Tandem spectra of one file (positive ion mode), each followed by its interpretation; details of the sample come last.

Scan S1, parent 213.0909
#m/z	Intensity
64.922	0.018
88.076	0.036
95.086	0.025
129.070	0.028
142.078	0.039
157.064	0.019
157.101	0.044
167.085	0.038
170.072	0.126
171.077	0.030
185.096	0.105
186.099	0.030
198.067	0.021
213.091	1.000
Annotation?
By mass alone: 157.101 C12H13+, 129.070 C10H9+, 95.086 C7H11+, 88.076 C4H10NO+. RT 3.4 min.

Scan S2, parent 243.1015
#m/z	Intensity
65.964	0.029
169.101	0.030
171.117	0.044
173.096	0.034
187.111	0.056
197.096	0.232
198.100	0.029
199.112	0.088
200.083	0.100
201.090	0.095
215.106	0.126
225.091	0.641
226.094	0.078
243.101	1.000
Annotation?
By mass alone: 171.117 C13H15+. RT 3.6 min.

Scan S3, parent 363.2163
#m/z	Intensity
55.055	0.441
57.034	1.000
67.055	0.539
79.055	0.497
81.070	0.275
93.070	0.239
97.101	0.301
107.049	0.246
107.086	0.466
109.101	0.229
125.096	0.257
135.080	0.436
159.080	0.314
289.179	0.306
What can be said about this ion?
By mass alone: 125.096 C8H13O+, 109.101 C8H13+, 107.086 C8H11+, 107.049 C7H7O+, 97.101 C7H13+, 93.070 C7H9+, 81.070 C6H9+, 79.055 C6H7+, 67.055 C5H7+, 57.034 C3H5O+, 55.055 C4H7+. RT 3.5 min.

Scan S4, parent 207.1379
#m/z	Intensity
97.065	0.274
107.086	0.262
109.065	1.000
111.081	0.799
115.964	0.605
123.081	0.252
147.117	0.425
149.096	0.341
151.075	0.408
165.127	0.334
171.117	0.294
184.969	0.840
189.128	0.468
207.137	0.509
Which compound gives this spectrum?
By mass alone: 149.096 C10H13O+, 123.081 C8H11O+, 111.081 C7H11O+, 109.065 C7H9O+, 107.086 C8H11+, 97.065 C6H9O+. RT 3.5 min.

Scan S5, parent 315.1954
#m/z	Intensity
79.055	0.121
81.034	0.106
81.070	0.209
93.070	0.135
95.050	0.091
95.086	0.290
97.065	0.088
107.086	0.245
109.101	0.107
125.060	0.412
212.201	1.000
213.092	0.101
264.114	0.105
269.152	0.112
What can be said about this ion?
By mass alone: 125.060 C7H9O2+, 109.101 C8H13+, 107.086 C8H11+, 97.065 C6H9O+, 95.086 C7H11+, 95.050 C6H7O+, 93.070 C7H9+, 81.070 C6H9+, 81.034 C5H5O+, 79.055 C6H7+. RT 3.5 min.

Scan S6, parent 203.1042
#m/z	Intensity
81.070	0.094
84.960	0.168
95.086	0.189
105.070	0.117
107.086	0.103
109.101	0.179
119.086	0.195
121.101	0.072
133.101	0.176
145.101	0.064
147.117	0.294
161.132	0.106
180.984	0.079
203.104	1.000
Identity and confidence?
By mass alone: 119.086 C9H11+, 109.101 C8H13+, 107.086 C8H11+, 105.070 C8H9+, 95.086 C7H11+, 81.070 C6H9+. RT 3.7 min.

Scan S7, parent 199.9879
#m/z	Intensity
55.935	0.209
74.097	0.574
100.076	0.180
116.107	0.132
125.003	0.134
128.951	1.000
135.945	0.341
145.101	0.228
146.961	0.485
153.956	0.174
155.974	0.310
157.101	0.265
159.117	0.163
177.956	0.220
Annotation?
Probably not a sample metabolite as such: iron adduct ion, FeC5H8N2O3+. RT 3.4 min.

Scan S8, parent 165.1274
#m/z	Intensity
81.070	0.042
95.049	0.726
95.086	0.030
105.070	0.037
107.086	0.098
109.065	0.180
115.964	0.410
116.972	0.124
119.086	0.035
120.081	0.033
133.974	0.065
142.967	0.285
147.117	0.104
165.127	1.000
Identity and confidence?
By mass alone: 109.065 C7H9O+, 107.086 C8H11+, 105.070 C8H9+, 95.049 C6H7O+, 81.070 C6H9+. RT 3.4 min.

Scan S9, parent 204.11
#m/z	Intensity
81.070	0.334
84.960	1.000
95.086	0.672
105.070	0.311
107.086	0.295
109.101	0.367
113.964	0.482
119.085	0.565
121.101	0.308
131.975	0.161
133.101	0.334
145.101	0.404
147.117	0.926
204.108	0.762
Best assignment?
By mass alone: 109.101 C8H13+, 107.086 C8H11+, 105.070 C8H9+, 95.086 C7H11+, 81.070 C6H9+. RT 3.7 min.

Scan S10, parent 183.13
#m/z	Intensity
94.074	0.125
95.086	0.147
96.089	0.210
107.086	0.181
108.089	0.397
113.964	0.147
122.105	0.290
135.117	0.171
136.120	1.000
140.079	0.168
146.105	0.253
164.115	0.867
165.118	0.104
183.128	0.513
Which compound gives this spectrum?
No confident match or formula. RT 3.7 min.

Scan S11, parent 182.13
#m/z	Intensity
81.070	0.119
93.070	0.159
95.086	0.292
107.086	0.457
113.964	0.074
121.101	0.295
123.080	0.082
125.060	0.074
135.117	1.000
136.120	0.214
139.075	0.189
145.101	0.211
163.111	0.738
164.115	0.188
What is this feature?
By mass alone: 125.060 C7H9O2+, 123.080 C8H11O+, 107.086 C8H11+, 95.086 C7H11+, 93.070 C7H9+, 81.070 C6H9+. RT 3.7 min.

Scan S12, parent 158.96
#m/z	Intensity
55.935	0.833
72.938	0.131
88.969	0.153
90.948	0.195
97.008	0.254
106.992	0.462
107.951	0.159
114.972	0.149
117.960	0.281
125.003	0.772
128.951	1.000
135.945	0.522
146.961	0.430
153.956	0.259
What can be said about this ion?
Reads as inorganic or metal-containing ion. RT 3.6 min.

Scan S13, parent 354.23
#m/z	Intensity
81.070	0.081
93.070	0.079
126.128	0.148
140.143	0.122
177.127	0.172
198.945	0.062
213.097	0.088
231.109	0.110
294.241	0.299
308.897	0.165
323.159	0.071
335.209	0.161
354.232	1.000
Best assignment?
By mass alone: 140.143 C9H18N+, 126.128 C8H16N+, 93.070 C7H9+, 81.070 C6H9+. RT 3.6 min.

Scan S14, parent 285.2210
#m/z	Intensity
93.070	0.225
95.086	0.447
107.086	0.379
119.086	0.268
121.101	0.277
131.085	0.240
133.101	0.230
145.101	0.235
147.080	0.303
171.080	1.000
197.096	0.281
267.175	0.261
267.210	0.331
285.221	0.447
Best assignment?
By mass alone: 131.085 C10H11+, 119.086 C9H11+, 107.086 C8H11+, 95.086 C7H11+, 93.070 C7H9+. RT 3.6 min.

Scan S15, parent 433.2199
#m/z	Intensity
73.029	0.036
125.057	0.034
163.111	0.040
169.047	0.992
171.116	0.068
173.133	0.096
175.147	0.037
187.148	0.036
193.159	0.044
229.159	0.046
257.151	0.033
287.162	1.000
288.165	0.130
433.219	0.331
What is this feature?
By mass alone: 173.133 C13H17+. RT 3.7 min.

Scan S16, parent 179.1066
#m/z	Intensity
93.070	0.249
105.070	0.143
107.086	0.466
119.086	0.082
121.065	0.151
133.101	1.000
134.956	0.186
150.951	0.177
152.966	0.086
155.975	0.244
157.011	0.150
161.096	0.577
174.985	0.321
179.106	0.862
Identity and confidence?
By mass alone: 121.065 C8H9O+, 119.086 C9H11+, 107.086 C8H11+, 105.070 C8H9+, 93.070 C7H9+. RT 3.4 min.

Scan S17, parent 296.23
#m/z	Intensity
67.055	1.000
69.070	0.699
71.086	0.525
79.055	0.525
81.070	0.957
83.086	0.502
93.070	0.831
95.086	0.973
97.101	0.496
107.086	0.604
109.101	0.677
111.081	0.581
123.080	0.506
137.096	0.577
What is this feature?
Tentatively the lipid FA 18:3;O (C18H30O3, [M+H]+). The selected precursor is its M+1 isotope peak. RT 3.6 min.

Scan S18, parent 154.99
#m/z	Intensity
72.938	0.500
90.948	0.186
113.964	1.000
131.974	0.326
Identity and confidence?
Reads as inorganic or metal-containing ion. RT 3.5 min.

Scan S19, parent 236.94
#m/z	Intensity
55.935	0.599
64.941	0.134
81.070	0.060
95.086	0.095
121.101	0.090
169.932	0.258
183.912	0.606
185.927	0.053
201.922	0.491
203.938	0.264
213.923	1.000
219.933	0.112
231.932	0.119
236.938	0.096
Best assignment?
Reads as inorganic or metal-containing ion. RT 3.5 min.

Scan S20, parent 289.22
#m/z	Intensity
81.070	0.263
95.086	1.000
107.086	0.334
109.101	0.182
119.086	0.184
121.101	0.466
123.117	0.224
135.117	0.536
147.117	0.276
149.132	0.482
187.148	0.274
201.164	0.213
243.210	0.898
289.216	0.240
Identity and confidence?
By mass alone: 81.070 C6H9+. RT 3.5 min.

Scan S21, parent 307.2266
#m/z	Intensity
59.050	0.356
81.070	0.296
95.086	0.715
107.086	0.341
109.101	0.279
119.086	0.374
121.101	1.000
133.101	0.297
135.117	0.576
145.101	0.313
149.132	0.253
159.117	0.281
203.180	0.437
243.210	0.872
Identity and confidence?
By mass alone: 159.117 C12H15+, 149.132 C11H17+, 119.086 C9H11+, 109.101 C8H13+, 107.086 C8H11+, 95.086 C7H11+, 81.070 C6H9+, 59.050 C3H7O+. RT 3.5 min.

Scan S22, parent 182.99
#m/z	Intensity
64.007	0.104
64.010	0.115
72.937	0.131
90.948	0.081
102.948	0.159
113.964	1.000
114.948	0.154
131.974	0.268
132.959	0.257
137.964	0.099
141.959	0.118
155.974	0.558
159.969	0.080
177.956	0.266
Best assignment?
Reads as inorganic or metal-containing ion. RT 3.5 min.

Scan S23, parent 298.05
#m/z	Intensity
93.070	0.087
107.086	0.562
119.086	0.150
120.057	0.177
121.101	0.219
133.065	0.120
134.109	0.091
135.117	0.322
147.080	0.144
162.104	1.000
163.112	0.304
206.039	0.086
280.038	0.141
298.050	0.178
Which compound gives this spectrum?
By mass alone: 119.086 C9H11+, 107.086 C8H11+, 93.070 C7H9+. RT 3.7 min.

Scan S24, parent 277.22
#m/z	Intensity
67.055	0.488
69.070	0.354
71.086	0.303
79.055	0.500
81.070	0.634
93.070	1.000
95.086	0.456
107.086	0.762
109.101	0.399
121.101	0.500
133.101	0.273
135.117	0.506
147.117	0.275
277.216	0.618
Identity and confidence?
By mass alone: 71.086 C5H11+, 69.070 C5H9+, 67.055 C5H7+. RT 3.6 min.

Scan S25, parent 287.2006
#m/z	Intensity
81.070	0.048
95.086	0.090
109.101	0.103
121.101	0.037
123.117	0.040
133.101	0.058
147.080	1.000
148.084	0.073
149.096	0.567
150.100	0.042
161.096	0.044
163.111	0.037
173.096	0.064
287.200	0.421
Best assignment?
By mass alone: 149.096 C10H13O+, 109.101 C8H13+, 95.086 C7H11+. RT 3.7 min.

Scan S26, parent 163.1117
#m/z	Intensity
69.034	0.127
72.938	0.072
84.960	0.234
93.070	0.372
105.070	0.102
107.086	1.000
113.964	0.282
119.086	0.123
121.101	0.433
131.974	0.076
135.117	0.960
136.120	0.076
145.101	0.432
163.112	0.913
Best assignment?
By mass alone: 119.086 C9H11+, 107.086 C8H11+, 105.070 C8H9+, 93.070 C7H9+, 69.034 C4H5O+. RT 3.7 min.

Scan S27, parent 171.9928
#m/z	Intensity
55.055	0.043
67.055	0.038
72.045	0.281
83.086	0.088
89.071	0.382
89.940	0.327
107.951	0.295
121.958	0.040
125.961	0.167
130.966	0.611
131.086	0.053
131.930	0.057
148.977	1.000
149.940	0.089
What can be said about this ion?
Reads as inorganic or metal-containing ion. RT 3.7 min.

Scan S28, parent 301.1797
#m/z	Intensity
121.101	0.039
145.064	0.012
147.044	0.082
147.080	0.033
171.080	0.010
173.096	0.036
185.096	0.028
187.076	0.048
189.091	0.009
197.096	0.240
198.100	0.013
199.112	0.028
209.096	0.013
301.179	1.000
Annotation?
Not annotated. RT 3.6 min.

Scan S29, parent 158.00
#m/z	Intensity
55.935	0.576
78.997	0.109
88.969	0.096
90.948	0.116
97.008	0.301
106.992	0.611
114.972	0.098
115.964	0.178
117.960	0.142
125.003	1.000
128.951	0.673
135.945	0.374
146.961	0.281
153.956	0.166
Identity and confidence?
Reads as inorganic or metal-containing ion. RT 3.4 min.

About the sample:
Sample origin: Euphorbiaceae
MS platform: Q-Exactive Plus
Preparation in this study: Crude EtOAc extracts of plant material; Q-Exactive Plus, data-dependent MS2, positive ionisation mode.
Sample metadata: setting: New Caledonia; material: plant crude extract; method: Q-Exactive Plus, ddMS2, positive mode; extract: ethyl acetate
Data set: New Caledonian Euphorbiaceae part1
Keywords: euphorbiaceae, new-caledonia
